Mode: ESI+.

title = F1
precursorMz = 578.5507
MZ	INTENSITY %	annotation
286.2736	100	C17H36NO2+
268.2625	59	C17H34NO+
287.2766	19
575.4081	14
269.2662	10
576.4182	9
578.5490	7	precursor
288.2783	3
Interpretation: Best ion formula, uncertain: C37H72NO3+. Retention 9.0 min.

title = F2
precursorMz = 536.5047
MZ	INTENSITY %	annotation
226.2165	100	C14H28NO+
244.2272	20	C14H30NO2+
227.2197	16
245.2294	4
533.3901	3
156.1367	3
Interpretation: Best ion formula, uncertain: C34H66NO3+. Retention 7.4 min.

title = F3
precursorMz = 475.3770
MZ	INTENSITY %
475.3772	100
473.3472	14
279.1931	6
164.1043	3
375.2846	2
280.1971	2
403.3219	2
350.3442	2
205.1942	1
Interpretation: Best ion formula, uncertain: C28H52NaO4+. This scan alone may not settle the call. Retention 6.3 min.

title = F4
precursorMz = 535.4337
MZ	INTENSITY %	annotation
207.1734	100	C14H23O+
305.2475	47	C20H33O2+
533.4166	30
535.4282	27
208.1778	23
463.3376	21
532.3964	11
306.2509	10
149.1312	8
294.2776	8
195.1731	7	C13H23O+
499.4561	7
147.1156	6	C11H15+
161.1314	6	C12H17+
163.1472	6	C12H19+
189.1624	5	C14H21+
287.2318	5
281.1746	4	C16H25O4+
311.3040	4
464.3397	4
177.1622	4
321.2382	4
Interpretation: Best ion formula, uncertain: C33H59O5+. Retention 6.2 min.

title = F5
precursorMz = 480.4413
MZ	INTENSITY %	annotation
170.1535	100	C10H20NO+
153.1267	52	C10H17O+
188.1628	27
171.1556	10
189.1021	10
154.1294	5
293.2769	4
190.1056	4
265.1005	3
255.2573	3
193.0847	3
237.1118	3
235.1263	3
172.1577	2
293.1726	2
209.0842	2
296.2942	2
446.4091	2
275.2726	2
Interpretation: Best ion formula, uncertain: C30H58NO3+. Another ion of the same compound would help confirm this. Retention 6.7 min.

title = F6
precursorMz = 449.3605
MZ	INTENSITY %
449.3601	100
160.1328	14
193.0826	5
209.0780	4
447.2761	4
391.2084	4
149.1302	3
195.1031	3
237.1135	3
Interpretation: Ion formula C26H50NaO4+; adduct and structure open. Another ion of the same compound would help confirm this. Retention 6.4 min.

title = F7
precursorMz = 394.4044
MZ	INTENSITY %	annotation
394.4043	100	precursor
352.3573	19	C23H46NO+
353.3603	4
170.1529	3	C10H20NO+
156.1378	3	C9H18NO+
184.1683	2	C11H22NO+
198.1853	2	C12H24NO+
212.2011	1	C13H26NO+
226.2165	1	C14H28NO+
310.3113	1	C20H40NO+
152.1423	1	C10H18N+
254.2474	1	C16H32NO+
240.2320	1	C15H30NO+
296.2946	1	C19H38NO+
282.2785	1	C18H36NO+
268.2632	1	C17H34NO+
166.1590	1	C11H20N+
180.1742	1
354.3633	1
Interpretation: Tentatively N-octyloctadec-9-enamide, CCCCCCCCC=CCCCCCCCC(=O)NCCCCCCCC or a related isomer (C26H51NO, [M+H]+). Retention 6.9 min.

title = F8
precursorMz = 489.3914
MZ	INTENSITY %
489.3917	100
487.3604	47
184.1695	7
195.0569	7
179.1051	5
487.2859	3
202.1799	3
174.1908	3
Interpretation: Ion formula C29H54NaO4+; adduct and structure open. Another ion of the same compound would help confirm this. Retention 6.8 min.

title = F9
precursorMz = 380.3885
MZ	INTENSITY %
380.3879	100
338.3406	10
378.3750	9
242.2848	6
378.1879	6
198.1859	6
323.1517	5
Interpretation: Best ion formula, uncertain: C25H50NO+. Retention 6.9 min.

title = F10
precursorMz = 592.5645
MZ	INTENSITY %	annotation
300.2888	100	C18H38NO2+
282.2788	50	C18H36NO+
301.2938	22
283.2821	10
592.5644	10	precursor
589.4296	5
590.4304	4
302.3011	3
Interpretation: Likely formula C38H75NO4 ([M+H-H2O]+, ion C38H74NO3+). Retention 9.5 min.

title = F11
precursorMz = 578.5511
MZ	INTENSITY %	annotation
286.2733	100	C17H36NO2+
268.2625	45	C17H34NO+
575.4156	39
576.4140	24
287.2772	18
269.2654	11
240.2306	4
Interpretation: Best ion formula, uncertain: C37H72NO3+. Class: Sphingolipids. Retention 8.9 min.

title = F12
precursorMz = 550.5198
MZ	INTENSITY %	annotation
240.2310	100	C15H30NO+
258.2420	18	C15H32NO2+
241.2336	15
259.2438	5
156.1393	4
184.1718	3
170.1528	3
Interpretation: Best ion formula, uncertain: C35H68NO3+. This scan alone may not settle the call. Retention 7.7 min.

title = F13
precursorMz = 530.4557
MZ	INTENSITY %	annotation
530.4548	100	precursor
220.1669	19	C12H23NNaO+
221.1700	8
198.1811	5
Interpretation: Best ion formula, uncertain: C32H61NNaO3+. Another ion of the same compound would help confirm this. Retention 7.5 min.

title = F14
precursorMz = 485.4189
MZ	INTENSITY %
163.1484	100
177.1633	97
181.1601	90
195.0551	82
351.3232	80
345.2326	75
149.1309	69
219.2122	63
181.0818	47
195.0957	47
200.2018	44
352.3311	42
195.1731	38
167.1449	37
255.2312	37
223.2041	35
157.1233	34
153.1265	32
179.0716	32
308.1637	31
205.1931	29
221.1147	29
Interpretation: Best ion formula, uncertain: C29H57O5+. This scan alone may not settle the call. Retention 6.4 min.

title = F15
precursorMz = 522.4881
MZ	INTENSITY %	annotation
212.2002	100	C13H26NO+
230.2116	23	C13H28NO2+
213.2037	16
231.2143	4
156.1377	2
Interpretation: Best ion formula, uncertain: C33H64NO3+. This scan alone may not settle the call. Retention 7.2 min.

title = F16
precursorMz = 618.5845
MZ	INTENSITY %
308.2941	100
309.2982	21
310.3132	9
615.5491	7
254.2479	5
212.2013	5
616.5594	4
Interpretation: Candidate ion formulas, none certain: C40H76NO3+, score 0.38. Retention 9.4 min.

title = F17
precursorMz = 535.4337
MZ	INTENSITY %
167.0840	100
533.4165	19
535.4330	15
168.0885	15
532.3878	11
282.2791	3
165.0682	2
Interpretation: Best ion formula, uncertain: C31H60NaO5+. Another ion of the same compound would help confirm this. Retention 6.8 min.

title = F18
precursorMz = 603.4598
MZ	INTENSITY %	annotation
603.4615	100	precursor
293.1729	17
561.4112	12	C32H58NaO6+
447.3416	6	C26H48NaO4+
562.4176	4
601.4691	4
Interpretation: Likely formula C35H64O6 ([M+Na]+, ion C35H64NaO6+). Class: Fatty Acyls. Retention 7.6 min.
Candidates for C35H64O6 [M+Na]+, with the chance of each: Corossoline, CCCCCCCCCCCCC(O)C1CCC(C(O)CCCCC(O)CCCCCCCC2=CC(C)OC2=O)O1: 8%; Giganin, CCCCCCCCCCCCCCC(O)C(O)CCC=CCCC(O)CCCCCC(O)CC1=CC(C)OC1=O: 5%; Murisolin, CCCCCCCCCCCCC(O)C1CCC(C(O)CCCCCCCCCCC(O)CC2=CC(C)OC2=O)O1: 4%; something else: 83%

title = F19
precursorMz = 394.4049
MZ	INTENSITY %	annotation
394.4045	100	precursor
352.3576	14	C23H46NO+
156.1374	4	C9H18NO+
184.1688	3	C11H22NO+
338.3423	3	C22H44NO+
170.1528	3	C10H20NO+
353.3587	3
198.1850	2	C12H24NO+
212.2006	2	C13H26NO+
254.2478	1	C16H32NO+
392.3868	1
296.2951	1	C19H38NO+
152.1423	1	C10H18N+
149.1310	1
240.2345	1
324.3276	1
268.2656	1
226.2161	1	C14H28NO+
310.3103	1	C20H40NO+
282.2773	1	C18H36NO+
339.3440	1
325.3319	1
Interpretation: Likely formula C26H51NO ([M+H]+, ion C26H52NO+). Retention 6.8 min.

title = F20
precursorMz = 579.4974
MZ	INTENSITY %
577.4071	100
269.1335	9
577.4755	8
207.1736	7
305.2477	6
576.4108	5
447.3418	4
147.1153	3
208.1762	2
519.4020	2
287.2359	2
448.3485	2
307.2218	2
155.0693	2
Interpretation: Ion formula C36H67O5+; adduct and structure open. This scan alone may not settle the call. Some main peaks are unassigned, so the spectrum may be mixed. Retention 6.4 min.

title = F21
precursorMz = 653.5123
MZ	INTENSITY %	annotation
653.5118	100	precursor
345.2400	53	C20H34NaO3+
650.5009	9
651.5114	8
346.2409	7
650.4531	7
347.2452	5
223.1327	5	C13H19O3+
651.4286	2
422.4427	2
147.1194	2
Interpretation: Best ion formula, uncertain: C40H70NaO5+. Retention 7.4 min.

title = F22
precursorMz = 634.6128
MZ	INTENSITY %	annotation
324.3262	100	C21H42NO+
342.3352	22	C21H44NO2+
325.3260	19
343.3415	5
Interpretation: Best ion formula, uncertain: C41H80NO3+. Retention 10.0 min.

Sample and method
MS platform: maXis
Run type: standard
Method: LC-MS/MS, maXis Q-ToF, positive mode
Material: synthetic acyl ester mixture with fatty acid C20:1
Title: Synthetic mixtures of acyl esters
Tags: acyl esters, lipid
Accession: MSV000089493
